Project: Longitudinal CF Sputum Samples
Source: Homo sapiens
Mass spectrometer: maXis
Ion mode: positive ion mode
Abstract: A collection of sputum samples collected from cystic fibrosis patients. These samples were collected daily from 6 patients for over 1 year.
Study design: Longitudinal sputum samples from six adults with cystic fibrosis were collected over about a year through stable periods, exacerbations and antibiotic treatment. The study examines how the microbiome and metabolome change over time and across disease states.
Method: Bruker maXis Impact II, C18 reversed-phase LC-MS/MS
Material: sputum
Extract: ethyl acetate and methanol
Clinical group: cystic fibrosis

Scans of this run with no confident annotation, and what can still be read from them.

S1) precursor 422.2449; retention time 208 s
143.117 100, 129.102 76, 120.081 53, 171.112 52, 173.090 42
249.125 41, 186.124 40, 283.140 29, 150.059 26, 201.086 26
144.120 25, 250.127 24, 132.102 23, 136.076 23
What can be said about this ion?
By mass alone: 143.117 C7H15N2O+, 136.076 C8H10NO+, 132.102 C6H14NO2+, 129.102 C6H13N2O+, 120.081 C8H10N+. Possible markers: 136.076 (tyrosine immonium), 120.081 (phenylalanine immonium). No confident formula. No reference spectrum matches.

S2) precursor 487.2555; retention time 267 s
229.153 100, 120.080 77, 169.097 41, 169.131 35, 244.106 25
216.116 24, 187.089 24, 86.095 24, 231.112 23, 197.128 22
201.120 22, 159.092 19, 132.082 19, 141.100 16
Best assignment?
Tentative composition C25H35N4O6+. This scan alone may not settle the call.

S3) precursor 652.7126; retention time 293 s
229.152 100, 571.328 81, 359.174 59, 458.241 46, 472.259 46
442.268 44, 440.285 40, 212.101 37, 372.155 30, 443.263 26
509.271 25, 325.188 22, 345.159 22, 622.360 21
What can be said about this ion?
No confident formula. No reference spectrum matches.

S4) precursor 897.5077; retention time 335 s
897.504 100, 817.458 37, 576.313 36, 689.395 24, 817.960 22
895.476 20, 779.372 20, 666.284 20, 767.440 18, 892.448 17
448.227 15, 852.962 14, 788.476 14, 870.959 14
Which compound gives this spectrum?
No confident formula. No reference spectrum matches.

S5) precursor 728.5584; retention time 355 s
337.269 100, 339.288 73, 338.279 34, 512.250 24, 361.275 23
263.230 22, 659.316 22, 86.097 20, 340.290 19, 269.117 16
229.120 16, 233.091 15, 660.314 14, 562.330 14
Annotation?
Tentative composition C41H79NO7P+. This scan alone may not settle the call.

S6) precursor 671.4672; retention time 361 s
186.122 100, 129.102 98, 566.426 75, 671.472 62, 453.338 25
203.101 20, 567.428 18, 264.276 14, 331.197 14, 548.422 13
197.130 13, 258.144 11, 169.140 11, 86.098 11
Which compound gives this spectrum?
C33H63N6O8+; most likely C33H62N6O8 as [M+H]+. No structure assigned. This scan alone may not settle the call. Confidence 0.76.
Annotated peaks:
129.102 C6H13N2O+
258.144 C11H20N3O4+
331.197 C14H27N4O5+
453.338 C19H45N6O6+
566.426 C30H56N5O5+
671.472 C33H63N6O8+ (precursor)

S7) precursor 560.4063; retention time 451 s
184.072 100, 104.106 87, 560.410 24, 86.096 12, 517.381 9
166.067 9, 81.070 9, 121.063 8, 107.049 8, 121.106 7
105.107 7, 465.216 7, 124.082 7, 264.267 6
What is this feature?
Tentative composition C30H59NO6P+. Likely class: Glycerophospholipids. Confidence 0.81.
Annotated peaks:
81.070 C6H9+
86.096 C5H12N+
104.106 C5H14NO+
107.049 C7H7O+
184.072 C5H15NO4P+
264.267 C18H34N+
560.410 C30H59NO6P+ (precursor)

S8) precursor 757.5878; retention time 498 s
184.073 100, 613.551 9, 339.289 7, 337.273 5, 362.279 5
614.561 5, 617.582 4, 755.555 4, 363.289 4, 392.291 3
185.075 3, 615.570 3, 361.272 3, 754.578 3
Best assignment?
Tentatively the lipid SM 37:3;O3 (C42H81N2O7P, [M+H]+). Confidence 0.63.
Annotated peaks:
184.073 C5H15NO4P+
337.273 C21H37O3+
339.289 C21H39O3+
614.561 C37H77NO3P+

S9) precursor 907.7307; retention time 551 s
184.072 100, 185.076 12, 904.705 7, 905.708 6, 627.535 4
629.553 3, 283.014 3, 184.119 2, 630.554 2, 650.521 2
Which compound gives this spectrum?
Probably PC O-46:5, C54H100NO7P, as [M+H]+. The selected precursor is its M+1 isotope peak. Confidence 0.84.

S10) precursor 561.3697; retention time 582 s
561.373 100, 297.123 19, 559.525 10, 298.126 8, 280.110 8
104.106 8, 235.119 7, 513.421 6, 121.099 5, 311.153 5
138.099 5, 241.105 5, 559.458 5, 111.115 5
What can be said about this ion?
By mass alone: 104.106 C5H14NO+. Possible markers: 104.106 (choline). No confident formula. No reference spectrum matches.

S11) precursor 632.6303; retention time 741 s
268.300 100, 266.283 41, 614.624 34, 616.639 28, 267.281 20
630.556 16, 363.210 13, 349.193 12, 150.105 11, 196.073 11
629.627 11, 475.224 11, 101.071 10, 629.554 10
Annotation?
Tentative composition C42H82NO2+. This scan alone may not settle the call. Confidence 0.73.
Annotated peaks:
266.283 C18H36N+
268.300 C18H38N+
614.624 C42H80NO+

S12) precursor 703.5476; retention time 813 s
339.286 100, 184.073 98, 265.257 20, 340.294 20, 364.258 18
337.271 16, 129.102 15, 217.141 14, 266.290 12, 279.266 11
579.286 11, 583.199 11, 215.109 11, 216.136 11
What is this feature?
By mass alone: 129.102 C6H13N2O+. No confident formula. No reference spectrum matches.
